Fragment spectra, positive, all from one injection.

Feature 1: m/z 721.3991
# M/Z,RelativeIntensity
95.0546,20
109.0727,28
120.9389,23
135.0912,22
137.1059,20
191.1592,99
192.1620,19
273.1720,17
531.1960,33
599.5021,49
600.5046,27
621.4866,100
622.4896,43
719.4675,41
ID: Unknown. Retention 386 s.

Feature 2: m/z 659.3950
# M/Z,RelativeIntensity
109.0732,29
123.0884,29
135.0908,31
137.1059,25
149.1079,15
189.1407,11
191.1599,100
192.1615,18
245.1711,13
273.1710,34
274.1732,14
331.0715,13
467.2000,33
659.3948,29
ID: Unknown. Retention 387 s.

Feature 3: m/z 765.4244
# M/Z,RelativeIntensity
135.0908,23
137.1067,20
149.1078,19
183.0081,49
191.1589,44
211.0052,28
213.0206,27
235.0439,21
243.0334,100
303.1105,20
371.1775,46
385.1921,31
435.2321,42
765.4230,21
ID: By mass alone: 137.1067 C8H13N2+. Retention 389 s.

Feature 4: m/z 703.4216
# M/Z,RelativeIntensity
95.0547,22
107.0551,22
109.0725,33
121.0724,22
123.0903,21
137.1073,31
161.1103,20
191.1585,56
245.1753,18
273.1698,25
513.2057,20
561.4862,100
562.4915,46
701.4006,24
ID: By mass alone: 137.1073 C8H13N2+. Retention 389 s.

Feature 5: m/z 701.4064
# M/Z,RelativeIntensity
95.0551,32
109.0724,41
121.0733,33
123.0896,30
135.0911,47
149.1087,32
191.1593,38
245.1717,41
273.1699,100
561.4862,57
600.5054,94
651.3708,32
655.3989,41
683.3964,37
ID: Losses from the precursor: H2O to 683.3964, CH2O2 to 655.3989. Retention 390 s.

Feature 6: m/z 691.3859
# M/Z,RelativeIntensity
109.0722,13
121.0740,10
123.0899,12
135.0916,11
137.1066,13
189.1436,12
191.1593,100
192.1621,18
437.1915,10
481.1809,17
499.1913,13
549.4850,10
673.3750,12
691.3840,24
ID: Losses from the precursor: H2O to 673.3750. By mass alone: 137.1066 C8H13N2+. Retention 392 s.

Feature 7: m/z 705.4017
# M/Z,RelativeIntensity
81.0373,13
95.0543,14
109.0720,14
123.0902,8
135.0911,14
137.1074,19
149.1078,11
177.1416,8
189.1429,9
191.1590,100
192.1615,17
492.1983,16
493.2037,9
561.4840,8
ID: By mass alone: 149.1078 C9H13N2+, 137.1074 C8H13N2+. Retention 395 s.

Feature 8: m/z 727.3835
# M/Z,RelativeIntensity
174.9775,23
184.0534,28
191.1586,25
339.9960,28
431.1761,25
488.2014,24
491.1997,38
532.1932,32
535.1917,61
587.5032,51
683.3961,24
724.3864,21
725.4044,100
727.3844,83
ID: No confident match or formula. Retention 396 s.

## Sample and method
Species: Chroogomphus tometosus
Mass spectrometer: impact HD
Extract: methanol
Setting: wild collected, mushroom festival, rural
Material: mushroom fruiting body tissue
Title: Mount Pisgah Mushrooms 2019 Samples
Tags: Mushrooms, Mount Pisgah
